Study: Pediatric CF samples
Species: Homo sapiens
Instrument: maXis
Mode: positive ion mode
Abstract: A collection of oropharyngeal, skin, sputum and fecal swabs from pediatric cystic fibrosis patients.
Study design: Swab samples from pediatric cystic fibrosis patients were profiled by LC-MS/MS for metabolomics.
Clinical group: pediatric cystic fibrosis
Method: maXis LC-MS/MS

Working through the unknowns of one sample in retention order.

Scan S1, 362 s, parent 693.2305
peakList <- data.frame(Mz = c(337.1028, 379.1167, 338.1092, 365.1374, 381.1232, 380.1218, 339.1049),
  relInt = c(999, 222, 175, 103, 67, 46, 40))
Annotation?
Best ion formula, uncertain: C31H42NaO16+. A better scan would help confirm this. Estimated probability 0.78.
Peak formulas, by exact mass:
  379.1167 C22H19O6+
  365.1374 C22H21O5+
  337.1028 C18H18NaO5+

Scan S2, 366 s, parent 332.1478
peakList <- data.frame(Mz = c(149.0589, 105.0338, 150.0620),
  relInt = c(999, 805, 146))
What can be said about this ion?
Likely Diethylene glycol dibenzoate, O=C(OCCOCCOC(=O)c1ccccc1)c1ccccc1 (C18H18O5, [M+NH4]+). A better scan would help confirm this. Estimated probability 0.85.
Peak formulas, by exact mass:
  149.0589 C9H9O2+ (C9H13NO3 lost)
  105.0338 C7H5O+ benzoyl
Ranked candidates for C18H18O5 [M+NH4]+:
  0.85 Diethylene glycol dibenzoate, O=C(OCCOCCOC(=O)c1ccccc1)c1ccccc1
  0.15 other

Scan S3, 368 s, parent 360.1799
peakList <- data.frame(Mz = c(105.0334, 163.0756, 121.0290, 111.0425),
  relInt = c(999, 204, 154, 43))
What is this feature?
The ion is C20H26NO5+. A better scan would help confirm this. Estimated probability 0.91.
Peak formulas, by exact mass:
  163.0756 C10H11O2+ (C10H15NO3 lost)
  121.0290 C7H5O2+
  105.0334 C7H5O+

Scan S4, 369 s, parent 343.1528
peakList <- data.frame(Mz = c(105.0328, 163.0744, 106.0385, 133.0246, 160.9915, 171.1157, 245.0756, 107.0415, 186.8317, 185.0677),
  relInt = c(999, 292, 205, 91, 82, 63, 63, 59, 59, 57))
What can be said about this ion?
[M+H]+ of C20H22O5; a weak lead is Di(propylene glycol) dibenzoate, CC(COCC(C)OC(=O)c1ccccc1)OC(=O)c1ccccc1 or something close to it. Estimated probability 0.58.
Peak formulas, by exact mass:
  171.1157 C13H15+ (C7H8O5 lost)
  163.0744 C10H11O2+ (C10H12O3 lost)
  105.0328 C7H5O+
Ranked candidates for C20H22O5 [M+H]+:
  0.18 Di(propylene glycol) dibenzoate, CC(COCC(C)OC(=O)c1ccccc1)OC(=O)c1ccccc1
  0.09 3-(3-benzoyloxypropoxy)propyl benzoate, O=C(OCCCOCCCOC(=O)c1ccccc1)c1ccccc1
  0.08 2-(2-benzoyloxypropoxy)propyl benzoate, CC(COC(=O)c1ccccc1)OCC(C)OC(=O)c1ccccc1
  0.65 other

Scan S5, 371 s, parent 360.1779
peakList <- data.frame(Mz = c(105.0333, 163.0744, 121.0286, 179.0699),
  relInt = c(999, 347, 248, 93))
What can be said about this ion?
[M+NH4]+ of C20H22O5; probably Di(propylene glycol) dibenzoate, CC(COCC(C)OC(=O)c1ccccc1)OC(=O)c1ccccc1 or a near isomer. Class: Benzene and substituted derivatives. Estimated probability 0.76.
Peak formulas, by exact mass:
  179.0699 C10H11O3+ (C10H15NO2 lost)
  163.0744 C10H11O2+ (C10H15NO3 lost)
  121.0286 C7H5O2+
  105.0333 C7H5O+
Ranked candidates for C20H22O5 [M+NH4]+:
  0.36 Di(propylene glycol) dibenzoate, CC(COCC(C)OC(=O)c1ccccc1)OC(=O)c1ccccc1
  0.14 2-(2-benzoyloxypropoxy)propyl benzoate, CC(COC(=O)c1ccccc1)OCC(C)OC(=O)c1ccccc1
  0.06 2-(1-benzoyloxypropan-2-yloxy)propyl benzoate, CC(COC(=O)c1ccccc1)OC(C)COC(=O)c1ccccc1
  0.04 3-(3-benzoyloxypropoxy)propyl benzoate, O=C(OCCCOCCCOC(=O)c1ccccc1)c1ccccc1
  0.40 other

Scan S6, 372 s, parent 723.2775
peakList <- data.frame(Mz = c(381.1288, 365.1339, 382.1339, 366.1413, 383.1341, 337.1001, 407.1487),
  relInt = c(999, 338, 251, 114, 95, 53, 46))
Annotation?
Best ion formula, uncertain: C40H44NaO11+. A better scan would help confirm this. Estimated probability 0.76.
Peak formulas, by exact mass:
  407.1487 C24H23O6+
  381.1288 C20H22NaO6+
  366.1413 C20H23NaO5+•
  365.1339 C20H22NaO5+

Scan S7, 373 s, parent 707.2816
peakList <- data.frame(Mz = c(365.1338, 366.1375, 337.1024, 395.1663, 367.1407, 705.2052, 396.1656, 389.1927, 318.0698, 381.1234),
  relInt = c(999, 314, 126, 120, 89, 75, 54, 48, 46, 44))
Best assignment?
Best ion formula, uncertain: C40H44NaO10+. A better scan would help confirm this. Estimated probability 0.81.
Peak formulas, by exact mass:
  395.1663 C18H28NaO8+
  381.1234 C27H18NaO+
  365.1338 C20H22NaO5+
  337.1024 C18H18NaO5+

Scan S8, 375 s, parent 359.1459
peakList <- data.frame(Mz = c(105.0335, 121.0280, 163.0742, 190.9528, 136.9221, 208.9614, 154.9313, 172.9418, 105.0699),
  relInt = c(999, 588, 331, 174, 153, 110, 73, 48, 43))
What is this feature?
Ion C20H23O6+, likely [M+H]+ of C20H22O6; structure open. A better scan would help confirm this. Estimated probability 0.77.
Peak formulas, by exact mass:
  163.0742 C10H11O2+ (C10H12O4 lost)
  121.0280 C7H5O2+
  105.0699 C8H9+
  105.0335 C7H5O+

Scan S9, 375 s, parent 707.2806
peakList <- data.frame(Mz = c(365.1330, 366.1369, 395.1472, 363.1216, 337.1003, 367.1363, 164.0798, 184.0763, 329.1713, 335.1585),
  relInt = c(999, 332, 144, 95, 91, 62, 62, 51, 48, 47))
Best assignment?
Best ion formula, uncertain: C40H44NaO10+. Estimated probability 0.61.
Peak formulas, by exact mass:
  363.1216 C22H19O5+
  329.1713 C18H26NaO4+

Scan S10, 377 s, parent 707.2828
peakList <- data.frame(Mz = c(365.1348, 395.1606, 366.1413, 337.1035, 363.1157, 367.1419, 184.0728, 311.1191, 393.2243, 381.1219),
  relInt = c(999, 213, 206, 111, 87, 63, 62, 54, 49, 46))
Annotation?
Best ion formula, uncertain: C40H44NaO10+. A better scan would help confirm this. Estimated probability 0.79.
Peak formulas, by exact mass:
  395.1606 C25H24NaO3+
  381.1219 C27H18NaO+
  366.1413 C20H23NaO5+•
  365.1348 C20H22NaO5+
  363.1157 C29H15+
  337.1035 C18H18NaO5+

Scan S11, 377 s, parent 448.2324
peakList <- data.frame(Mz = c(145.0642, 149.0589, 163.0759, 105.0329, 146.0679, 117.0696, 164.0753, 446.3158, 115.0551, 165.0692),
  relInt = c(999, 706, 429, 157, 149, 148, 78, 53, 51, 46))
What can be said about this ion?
Best ion formula, uncertain: C24H34NO7+. This ion alone may not settle the call. Estimated probability 0.56.
Peak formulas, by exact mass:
  165.0692 C13H9+
  163.0759 C10H11O2+
  149.0589 C9H9O2+
  145.0642 C10H9O+
  117.0696 C9H9+
  105.0329 C7H5O+

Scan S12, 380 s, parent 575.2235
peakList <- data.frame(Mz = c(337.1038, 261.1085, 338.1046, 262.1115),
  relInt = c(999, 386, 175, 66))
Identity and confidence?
Best ion formula, uncertain: C31H36NaO9+. Estimated probability 0.60.
Peak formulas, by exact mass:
  337.1038 C18H18NaO5+
  261.1085 C13H18NaO4+

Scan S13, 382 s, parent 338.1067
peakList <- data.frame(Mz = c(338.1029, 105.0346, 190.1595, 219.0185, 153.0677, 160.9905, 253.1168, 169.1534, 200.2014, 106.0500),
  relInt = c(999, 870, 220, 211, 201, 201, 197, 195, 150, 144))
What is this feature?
By mass alone: 106.0500 C3H8NO3+.

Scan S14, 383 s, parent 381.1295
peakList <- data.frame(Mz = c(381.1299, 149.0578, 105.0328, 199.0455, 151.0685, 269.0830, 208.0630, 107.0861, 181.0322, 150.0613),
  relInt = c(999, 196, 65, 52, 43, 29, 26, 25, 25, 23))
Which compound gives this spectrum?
Likely Triethylene glycol dibenzoate, O=C(OCCOCCOCCOC(=O)c1ccccc1)c1ccccc1 (C20H22O6, [M+Na]+). A better scan would help confirm this. Estimated probability 0.78.
Peak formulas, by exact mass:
  381.1299 C20H22NaO6+ (precursor)
  149.0578 C7H10NaO2+
  107.0861 C8H11+
  105.0328 C7H5O+ benzoyl
Ranked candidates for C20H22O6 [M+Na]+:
  0.78 Triethylene glycol dibenzoate, O=C(OCCOCCOCCOC(=O)c1ccccc1)c1ccccc1
  0.03 2-[2-[2-(2-benzoyloxyethoxy)ethoxy]ethyl]benzoic acid, O=C(OCCOCCOCCc1ccccc1C(=O)O)c1ccccc1
  0.19 other

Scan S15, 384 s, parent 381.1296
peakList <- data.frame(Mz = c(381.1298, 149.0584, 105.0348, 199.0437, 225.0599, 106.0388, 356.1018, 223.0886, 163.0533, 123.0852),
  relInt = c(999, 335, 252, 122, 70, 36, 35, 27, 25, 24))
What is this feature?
The ion is C20H22NaO6+. A better scan would help confirm this.
